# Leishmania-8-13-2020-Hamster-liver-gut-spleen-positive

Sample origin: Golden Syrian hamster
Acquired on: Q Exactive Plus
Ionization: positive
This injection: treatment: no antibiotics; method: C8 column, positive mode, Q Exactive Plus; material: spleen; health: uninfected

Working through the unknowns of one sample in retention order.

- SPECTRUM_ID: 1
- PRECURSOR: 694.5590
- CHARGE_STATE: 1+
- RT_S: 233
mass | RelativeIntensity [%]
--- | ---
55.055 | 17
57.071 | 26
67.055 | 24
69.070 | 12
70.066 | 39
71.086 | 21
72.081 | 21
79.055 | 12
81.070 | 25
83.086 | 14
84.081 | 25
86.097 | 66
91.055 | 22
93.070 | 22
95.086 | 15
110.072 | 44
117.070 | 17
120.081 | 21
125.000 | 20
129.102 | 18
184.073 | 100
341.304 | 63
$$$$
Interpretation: By mass alone: 120.081 C8H10N+, 117.070 C9H9+, 110.072 C5H8N3+, 95.086 C7H11+, 93.070 C7H9+, 91.055 C7H7+, 86.097 C5H12N+, 84.081 C5H10N+, 83.086 C6H11+, 81.070 C6H9+, 79.055 C6H7+, 72.081 C4H10N+, 71.086 C5H11+, 70.066 C4H8N+, 69.070 C5H9+, 67.055 C5H7+, 57.071 C4H9+, 55.055 C4H7+. Commonly read as 120.081 (phenylalanine immonium), 110.072 (histidine immonium), 91.055 (benzyl or tropylium), though other structures fit.

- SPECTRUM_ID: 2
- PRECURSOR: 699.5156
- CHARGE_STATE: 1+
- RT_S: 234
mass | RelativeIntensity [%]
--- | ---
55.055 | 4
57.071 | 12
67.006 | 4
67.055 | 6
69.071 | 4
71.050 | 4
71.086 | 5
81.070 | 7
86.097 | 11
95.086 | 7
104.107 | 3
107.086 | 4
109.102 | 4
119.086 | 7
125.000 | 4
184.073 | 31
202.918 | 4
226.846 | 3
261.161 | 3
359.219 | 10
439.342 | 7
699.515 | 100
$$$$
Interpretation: By mass alone: 119.086 C9H11+, 109.102 C8H13+, 107.086 C8H11+, 104.107 C5H14NO+, 95.086 C7H11+, 86.097 C5H12N+, 81.070 C6H9+, 71.086 C5H11+, 71.050 C4H7O+, 69.071 C5H9+, 67.055 C5H7+, 57.071 C4H9+, 55.055 C4H7+.

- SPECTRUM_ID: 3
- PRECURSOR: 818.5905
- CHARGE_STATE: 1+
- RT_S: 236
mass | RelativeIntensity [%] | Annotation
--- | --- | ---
60.081 | 6 | C3H10N+
71.073 | 3 | 
86.097 | 29 | C5H12N+
98.985 | 3 | 
104.107 | 3 | 
125.000 | 18 | C2H6O4P+
184.073 | 100 | C5H15NO4P+
185.077 | 3 | 
818.588 | 3 | C44H85NO10P+ precursor
$$$$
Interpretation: A weak lead: PC 36:2;O2, C44H84NO10P, [M+H]+.

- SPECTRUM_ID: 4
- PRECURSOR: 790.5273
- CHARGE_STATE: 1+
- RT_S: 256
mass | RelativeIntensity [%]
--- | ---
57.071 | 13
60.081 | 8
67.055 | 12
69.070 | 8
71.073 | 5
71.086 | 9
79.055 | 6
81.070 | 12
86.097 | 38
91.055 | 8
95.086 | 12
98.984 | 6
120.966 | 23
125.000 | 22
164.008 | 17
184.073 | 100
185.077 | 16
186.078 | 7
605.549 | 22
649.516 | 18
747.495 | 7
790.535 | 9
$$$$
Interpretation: By mass alone: 95.086 C7H11+, 91.055 C7H7+, 86.097 C5H12N+, 81.070 C6H9+, 79.055 C6H7+, 71.086 C5H11+, 69.070 C5H9+, 67.055 C5H7+, 60.081 C3H10N+, 57.071 C4H9+.

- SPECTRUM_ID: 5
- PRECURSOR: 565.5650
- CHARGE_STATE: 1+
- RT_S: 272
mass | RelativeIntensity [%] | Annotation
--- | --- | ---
57.071 | 11 | C4H9+
61.077 | 4 | 
71.086 | 6 | C5H11+
236.784 | 4 | 
271.132 | 4 | 
281.294 | 33 | 
282.279 | 100 | C18H36NO+
299.306 | 21 | C18H39N2O+
309.326 | 24 | C20H41N2+
310.310 | 96 | C20H40NO+
327.338 | 20 | C20H43N2O+
394.440 | 4 | C27H56N+
565.566 | 30 | C36H73N2O2+ precursor
$$$$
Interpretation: [M+H]+ of C36H72N2O2; probably N-[2-(hexadecanoylamino)ethyl]octadecanamide, CCCCCCCCCCCCCCCCCC(=O)NCCNC(=O)CCCCCCCCCCCCCCC or a near isomer. Likely class: Fatty Acyls.
Ranked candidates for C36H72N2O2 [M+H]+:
  N-[2-(hexadecanoylamino)ethyl]octadecanamide, CCCCCCCCCCCCCCCCCC(=O)NCCNC(=O)CCCCCCCCCCCCCCC (0.73)
  not listed (0.27)

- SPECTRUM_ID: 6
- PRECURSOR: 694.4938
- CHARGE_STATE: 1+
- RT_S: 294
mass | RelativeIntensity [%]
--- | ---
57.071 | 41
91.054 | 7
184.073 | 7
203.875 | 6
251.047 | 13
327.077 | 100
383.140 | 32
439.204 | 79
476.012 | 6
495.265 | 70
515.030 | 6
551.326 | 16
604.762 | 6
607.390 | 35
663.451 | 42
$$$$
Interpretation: Tentative formulas, best first: C36H74NO7P2+, score 0.23. By mass alone: 91.054 C7H7+, 57.071 C4H9+.

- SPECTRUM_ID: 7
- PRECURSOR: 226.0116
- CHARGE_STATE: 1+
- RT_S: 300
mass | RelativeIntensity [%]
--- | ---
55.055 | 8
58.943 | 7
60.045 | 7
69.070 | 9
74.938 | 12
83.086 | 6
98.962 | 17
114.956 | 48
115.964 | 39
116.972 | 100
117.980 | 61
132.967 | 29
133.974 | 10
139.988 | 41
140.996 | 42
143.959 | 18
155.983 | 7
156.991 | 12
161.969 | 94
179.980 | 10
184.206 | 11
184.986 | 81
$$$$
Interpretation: Reads as inorganic or metal-containing ion.

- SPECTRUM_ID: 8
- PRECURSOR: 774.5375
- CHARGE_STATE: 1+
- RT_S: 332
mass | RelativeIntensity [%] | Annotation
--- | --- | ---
55.055 | 4 | 
57.071 | 3 | 
60.081 | 5 | C3H10N+
67.055 | 6 | C5H7+
69.071 | 4 | 
71.074 | 4 | 
79.055 | 3 | 
81.070 | 5 | C6H9+
83.086 | 2 | 
86.097 | 28 | C5H12N+
91.055 | 3 | 
93.070 | 4 | 
95.086 | 4 | C7H11+
98.984 | 3 | 
120.966 | 8 | 
125.000 | 19 | C2H6O4P+
164.008 | 6 | 
184.073 | 100 | C5H15NO4P+
185.077 | 3 | 
385.275 | 3 | 
731.498 | 5 | 
774.531 | 6 | 
$$$$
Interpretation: Tentative composition C45H77NO7P+. A better scan would help confirm this.

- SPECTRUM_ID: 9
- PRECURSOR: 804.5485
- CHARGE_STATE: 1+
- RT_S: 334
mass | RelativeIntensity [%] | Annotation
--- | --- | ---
57.071 | 23 | C4H9+
67.055 | 24 | C5H7+
69.071 | 14 | C5H9+
71.074 | 18 | 
71.086 | 18 | C5H11+
79.055 | 14 | C6H7+
81.070 | 26 | C6H9+
85.102 | 9 | C6H13+
86.097 | 100 | C5H12N+
91.055 | 19 | C7H7+
93.070 | 13 | C7H9+
95.086 | 22 | C7H11+
105.070 | 11 | C8H9+
109.101 | 9 | C8H13+
119.085 | 8 | C9H11+
125.000 | 13 | 
146.982 | 64 | C2H5NaO4P+
184.073 | 59 | 
605.548 | 10 | C37H74NaO4+
621.484 | 48 | 
745.478 | 38 | C41H71NaO8P+
804.553 | 36 | C44H80NNaO8P+ precursor
$$$$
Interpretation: C44H80NNaO8P+; most likely C44H80NO8P as [M+Na]+. No structure assigned. Likely class: Glycerophospholipids.

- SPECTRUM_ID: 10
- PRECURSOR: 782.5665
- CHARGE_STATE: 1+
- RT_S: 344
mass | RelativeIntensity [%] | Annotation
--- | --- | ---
55.055 | 9 | C4H7+
56.050 | 11 | C3H6N+
57.071 | 7 | C4H9+
69.071 | 8 | C5H9+
70.066 | 32 | C4H8N+
71.073 | 8 | 
72.081 | 24 | C4H10N+
81.070 | 7 | C6H9+
83.061 | 8 | 
84.045 | 8 | C4H6NO+
84.081 | 33 | C5H10N+
86.097 | 90 | C5H12N+
95.086 | 7 | C7H11+
110.072 | 46 | 
120.081 | 19 | C8H10N+
125.000 | 20 | C2H6O4P+
129.102 | 17 | 
146.982 | 30 | 
184.073 | 100 | C5H15NO4P+
599.500 | 12 | 
723.492 | 13 | 
782.565 | 16 | C44H81NO8P+ precursor
$$$$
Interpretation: Probably PC 36:4, C44H80NO8P, as [M+H]+.

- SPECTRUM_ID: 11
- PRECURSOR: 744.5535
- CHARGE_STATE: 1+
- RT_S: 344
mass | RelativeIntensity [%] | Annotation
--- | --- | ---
55.055 | 14 | C4H7+
56.050 | 14 | C3H6N+
57.071 | 11 | C4H9+
60.045 | 7 | C2H6NO+
67.055 | 15 | C5H7+
69.070 | 10 | C5H9+
70.066 | 39 | C4H8N+
72.081 | 33 | C4H10N+
81.070 | 17 | C6H9+
83.061 | 9 | 
84.045 | 10 | C4H6NO+
84.081 | 44 | C5H10N+
86.097 | 79 | C5H12N+
93.045 | 6 | 
95.086 | 16 | C7H11+
110.071 | 60 | 
120.081 | 22 | C8H10N+
125.000 | 20 | C2H6O4P+
129.102 | 20 | 
136.076 | 8 | C8H10NO+
184.073 | 100 | C5H15NO4P+
603.534 | 55 | C39H71O4+
$$$$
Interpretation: Tentative composition C41H79NO8P+. Likely class: Glycerophospholipids.

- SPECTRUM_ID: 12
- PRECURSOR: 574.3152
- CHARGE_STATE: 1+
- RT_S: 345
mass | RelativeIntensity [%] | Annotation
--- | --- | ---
55.055 | 11 | C4H7+
67.055 | 30 | C5H7+
69.071 | 14 | C5H9+
70.066 | 25 | C4H8N+
72.081 | 21 | C4H10N+
79.055 | 29 | C6H7+
81.070 | 27 | C6H9+
84.081 | 43 | C5H10N+
86.097 | 49 | C5H12N+
88.040 | 36 | C3H6NO2+
91.055 | 25 | C7H7+
93.070 | 14 | C7H9+
95.086 | 20 | C7H11+
98.985 | 23 | H4O4P+
105.070 | 16 | C8H9+
106.050 | 11 | C3H8NO3+
110.072 | 45 | 
119.086 | 13 | C9H11+
120.081 | 12 | C8H10N+
129.102 | 20 | 
159.092 | 10 | 
389.304 | 100 | C25H41O3+
$$$$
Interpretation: A weak lead: LPS 22:4, C28H48NO9P, [M+H]+. A better scan would help confirm this.

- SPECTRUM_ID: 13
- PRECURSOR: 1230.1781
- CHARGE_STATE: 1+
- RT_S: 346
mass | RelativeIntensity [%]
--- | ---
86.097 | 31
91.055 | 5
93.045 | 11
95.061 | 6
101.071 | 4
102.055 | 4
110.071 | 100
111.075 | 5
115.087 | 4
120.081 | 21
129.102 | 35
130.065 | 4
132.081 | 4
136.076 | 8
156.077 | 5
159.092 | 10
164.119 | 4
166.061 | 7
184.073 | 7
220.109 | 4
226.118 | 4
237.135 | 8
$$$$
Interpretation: By mass alone: 159.092 C10H11N2+, 156.077 C6H10N3O2+, 120.081 C8H10N+, 110.071 C5H8N3+, 95.061 C5H7N2+, 93.045 C5H5N2+, 86.097 C5H12N+. Commonly read as 120.081 (phenylalanine immonium), 110.071 (histidine immonium), though other structures fit.

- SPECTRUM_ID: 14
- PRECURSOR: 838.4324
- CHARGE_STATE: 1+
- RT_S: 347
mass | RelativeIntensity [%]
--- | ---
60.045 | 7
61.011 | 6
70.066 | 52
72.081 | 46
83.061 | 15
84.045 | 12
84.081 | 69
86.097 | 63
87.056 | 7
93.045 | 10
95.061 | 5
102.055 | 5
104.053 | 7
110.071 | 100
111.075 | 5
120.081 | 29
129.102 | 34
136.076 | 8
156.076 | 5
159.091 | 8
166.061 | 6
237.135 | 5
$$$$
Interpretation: By mass alone: 159.091 C10H11N2+, 120.081 C8H10N+, 110.071 C5H8N3+, 95.061 C5H7N2+, 93.045 C5H5N2+, 87.056 C3H7N2O+, 86.097 C5H12N+, 84.081 C5H10N+, 84.045 C4H6NO+, 83.061 C4H7N2+, 72.081 C4H10N+, 70.066 C4H8N+, 60.045 C2H6NO+. Commonly read as 120.081 (phenylalanine immonium), 110.071 (histidine immonium), 84.081 (lysine or pipecolate immonium), though other structures fit.

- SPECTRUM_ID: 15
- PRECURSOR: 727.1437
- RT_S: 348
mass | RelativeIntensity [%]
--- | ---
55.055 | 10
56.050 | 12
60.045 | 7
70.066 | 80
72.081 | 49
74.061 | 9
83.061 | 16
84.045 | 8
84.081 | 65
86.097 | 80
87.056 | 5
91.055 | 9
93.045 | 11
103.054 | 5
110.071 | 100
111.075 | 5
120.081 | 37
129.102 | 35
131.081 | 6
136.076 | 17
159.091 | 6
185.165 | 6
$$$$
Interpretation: By mass alone: 159.091 C10H11N2+, 131.081 C5H11N2O2+, 120.081 C8H10N+, 110.071 C5H8N3+, 103.054 C8H7+, 93.045 C5H5N2+, 91.055 C7H7+, 87.056 C3H7N2O+, 86.097 C5H12N+, 84.081 C5H10N+, 84.045 C4H6NO+, 83.061 C4H7N2+, 74.061 C3H8NO+, 72.081 C4H10N+, 70.066 C4H8N+, 60.045 C2H6NO+, 56.050 C3H6N+, 55.055 C4H7+. Commonly read as 120.081 (phenylalanine immonium), 110.071 (histidine immonium), 86.097 (leucine or isoleucine immonium), though other structures fit.

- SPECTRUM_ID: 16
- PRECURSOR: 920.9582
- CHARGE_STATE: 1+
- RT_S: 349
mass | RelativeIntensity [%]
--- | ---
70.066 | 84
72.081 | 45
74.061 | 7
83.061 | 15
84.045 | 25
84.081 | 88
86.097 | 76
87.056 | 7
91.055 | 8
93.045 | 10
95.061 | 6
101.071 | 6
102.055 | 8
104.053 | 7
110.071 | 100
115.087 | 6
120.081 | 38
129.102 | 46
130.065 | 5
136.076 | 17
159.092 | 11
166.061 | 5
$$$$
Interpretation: By mass alone: 159.092 C10H11N2+, 130.065 C9H8N+, 120.081 C8H10N+, 115.087 C5H11N2O+, 110.071 C5H8N3+, 102.055 C4H8NO2+, 101.071 C4H9N2O+, 95.061 C5H7N2+, 93.045 C5H5N2+, 91.055 C7H7+, 87.056 C3H7N2O+, 86.097 C5H12N+, 84.081 C5H10N+, 84.045 C4H6NO+, 83.061 C4H7N2+, 74.061 C3H8NO+, 72.081 C4H10N+, 70.066 C4H8N+. Commonly read as 120.081 (phenylalanine immonium), 110.071 (histidine immonium), 84.081 (lysine or pipecolate immonium), though other structures fit.

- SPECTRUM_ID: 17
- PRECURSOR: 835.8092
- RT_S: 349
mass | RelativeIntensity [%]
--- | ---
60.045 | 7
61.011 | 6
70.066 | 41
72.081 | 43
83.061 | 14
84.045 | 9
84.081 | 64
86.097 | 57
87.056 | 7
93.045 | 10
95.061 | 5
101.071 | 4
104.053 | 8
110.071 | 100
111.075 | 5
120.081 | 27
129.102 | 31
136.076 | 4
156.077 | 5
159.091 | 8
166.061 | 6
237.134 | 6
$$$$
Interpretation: By mass alone: 159.091 C10H11N2+, 156.077 C6H10N3O2+, 120.081 C8H10N+, 110.071 C5H8N3+, 95.061 C5H7N2+, 93.045 C5H5N2+, 87.056 C3H7N2O+, 86.097 C5H12N+, 84.081 C5H10N+, 84.045 C4H6NO+, 83.061 C4H7N2+, 72.081 C4H10N+, 70.066 C4H8N+, 60.045 C2H6NO+. Commonly read as 120.081 (phenylalanine immonium), 110.071 (histidine immonium), 86.097 (leucine or isoleucine immonium), though other structures fit.

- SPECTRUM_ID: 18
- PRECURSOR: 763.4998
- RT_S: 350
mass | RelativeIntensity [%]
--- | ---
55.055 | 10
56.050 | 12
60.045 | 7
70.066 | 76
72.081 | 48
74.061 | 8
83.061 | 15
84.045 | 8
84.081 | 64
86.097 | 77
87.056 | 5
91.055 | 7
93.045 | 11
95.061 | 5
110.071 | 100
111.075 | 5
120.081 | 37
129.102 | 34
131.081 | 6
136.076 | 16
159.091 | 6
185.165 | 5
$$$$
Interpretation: By mass alone: 159.091 C10H11N2+, 131.081 C5H11N2O2+, 120.081 C8H10N+, 110.071 C5H8N3+, 95.061 C5H7N2+, 93.045 C5H5N2+, 91.055 C7H7+, 86.097 C5H12N+, 84.081 C5H10N+, 84.045 C4H6NO+, 83.061 C4H7N2+, 74.061 C3H8NO+, 72.081 C4H10N+, 70.066 C4H8N+, 60.045 C2H6NO+, 56.050 C3H6N+, 55.055 C4H7+. Commonly read as 120.081 (phenylalanine immonium), 110.071 (histidine immonium), 86.097 (leucine or isoleucine immonium), though other structures fit.

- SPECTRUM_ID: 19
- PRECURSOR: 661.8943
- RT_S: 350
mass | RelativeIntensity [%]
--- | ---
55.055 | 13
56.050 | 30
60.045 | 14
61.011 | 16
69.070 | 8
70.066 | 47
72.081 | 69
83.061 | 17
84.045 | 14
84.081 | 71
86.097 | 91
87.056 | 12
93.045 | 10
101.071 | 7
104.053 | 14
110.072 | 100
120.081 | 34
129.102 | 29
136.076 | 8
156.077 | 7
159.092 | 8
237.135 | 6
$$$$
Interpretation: By mass alone: 159.092 C10H11N2+, 156.077 C6H10N3O2+, 120.081 C8H10N+, 110.072 C5H8N3+, 101.071 C4H9N2O+, 93.045 C5H5N2+, 87.056 C3H7N2O+, 86.097 C5H12N+, 84.081 C5H10N+, 84.045 C4H6NO+, 83.061 C4H7N2+, 72.081 C4H10N+, 70.066 C4H8N+, 69.070 C5H9+, 60.045 C2H6NO+, 56.050 C3H6N+, 55.055 C4H7+. Commonly read as 120.081 (phenylalanine immonium), 110.072 (histidine immonium), 86.097 (leucine or isoleucine immonium), though other structures fit.

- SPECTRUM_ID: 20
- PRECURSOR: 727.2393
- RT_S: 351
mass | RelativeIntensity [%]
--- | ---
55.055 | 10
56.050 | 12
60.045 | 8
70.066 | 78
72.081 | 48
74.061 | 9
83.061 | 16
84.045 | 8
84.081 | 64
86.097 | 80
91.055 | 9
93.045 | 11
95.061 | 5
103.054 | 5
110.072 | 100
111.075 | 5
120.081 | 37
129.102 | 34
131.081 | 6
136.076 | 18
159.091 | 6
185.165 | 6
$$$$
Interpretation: By mass alone: 159.091 C10H11N2+, 131.081 C5H11N2O2+, 120.081 C8H10N+, 110.072 C5H8N3+, 103.054 C8H7+, 95.061 C5H7N2+, 93.045 C5H5N2+, 91.055 C7H7+, 86.097 C5H12N+, 84.081 C5H10N+, 84.045 C4H6NO+, 83.061 C4H7N2+, 74.061 C3H8NO+, 72.081 C4H10N+, 70.066 C4H8N+, 60.045 C2H6NO+, 56.050 C3H6N+, 55.055 C4H7+. Commonly read as 120.081 (phenylalanine immonium), 110.072 (histidine immonium), 86.097 (leucine or isoleucine immonium), though other structures fit.

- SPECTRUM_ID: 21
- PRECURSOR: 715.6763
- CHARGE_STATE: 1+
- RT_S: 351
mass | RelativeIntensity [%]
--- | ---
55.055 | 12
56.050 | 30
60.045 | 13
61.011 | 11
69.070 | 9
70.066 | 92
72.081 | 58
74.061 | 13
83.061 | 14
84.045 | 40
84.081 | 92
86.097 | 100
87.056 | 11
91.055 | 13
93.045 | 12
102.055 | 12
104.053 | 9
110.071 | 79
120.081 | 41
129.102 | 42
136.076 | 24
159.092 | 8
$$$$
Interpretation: By mass alone: 159.092 C10H11N2+, 120.081 C8H10N+, 110.071 C5H8N3+, 102.055 C4H8NO2+, 93.045 C5H5N2+, 91.055 C7H7+, 87.056 C3H7N2O+, 86.097 C5H12N+, 84.081 C5H10N+, 84.045 C4H6NO+, 83.061 C4H7N2+, 74.061 C3H8NO+, 72.081 C4H10N+, 70.066 C4H8N+, 69.070 C5H9+, 60.045 C2H6NO+, 56.050 C3H6N+, 55.055 C4H7+. Commonly read as 120.081 (phenylalanine immonium), 110.071 (histidine immonium), 86.097 (leucine or isoleucine immonium), though other structures fit.

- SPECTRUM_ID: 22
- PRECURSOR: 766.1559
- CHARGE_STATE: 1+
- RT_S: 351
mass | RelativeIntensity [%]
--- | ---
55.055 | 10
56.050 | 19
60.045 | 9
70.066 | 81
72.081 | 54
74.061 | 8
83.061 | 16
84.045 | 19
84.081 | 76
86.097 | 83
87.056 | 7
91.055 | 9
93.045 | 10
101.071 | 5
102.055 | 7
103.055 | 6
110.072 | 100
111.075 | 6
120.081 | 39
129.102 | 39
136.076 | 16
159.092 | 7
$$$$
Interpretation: By mass alone: 159.092 C10H11N2+, 120.081 C8H10N+, 110.072 C5H8N3+, 103.055 C8H7+, 102.055 C4H8NO2+, 101.071 C4H9N2O+, 93.045 C5H5N2+, 91.055 C7H7+, 87.056 C3H7N2O+, 86.097 C5H12N+, 84.081 C5H10N+, 84.045 C4H6NO+, 83.061 C4H7N2+, 74.061 C3H8NO+, 72.081 C4H10N+, 70.066 C4H8N+, 60.045 C2H6NO+, 56.050 C3H6N+, 55.055 C4H7+. Commonly read as 120.081 (phenylalanine immonium), 110.072 (histidine immonium), 86.097 (leucine or isoleucine immonium), though other structures fit.
